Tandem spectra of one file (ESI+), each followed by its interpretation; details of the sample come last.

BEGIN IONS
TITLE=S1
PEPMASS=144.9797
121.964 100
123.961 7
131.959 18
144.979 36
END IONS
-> Likely inorganic or metal-containing ion. A better scan would help confirm this. Confidence 0.64. Observed at 12.4 min.

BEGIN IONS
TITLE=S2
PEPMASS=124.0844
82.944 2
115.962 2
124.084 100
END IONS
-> Best ion formula, uncertain: C4H11N3Na+. A better scan would help confirm this. Observed at 12.0 min.

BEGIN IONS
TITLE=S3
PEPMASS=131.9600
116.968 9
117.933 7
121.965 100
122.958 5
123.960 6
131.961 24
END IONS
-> Likely inorganic or metal-containing ion. Confidence 0.80. Observed at 12.5 min.

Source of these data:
Species: Citrus sinensis
Mass spectrometer: maXis 4G
Extract: ethanol
Material: leaf
Strain: Valencia orange
Study: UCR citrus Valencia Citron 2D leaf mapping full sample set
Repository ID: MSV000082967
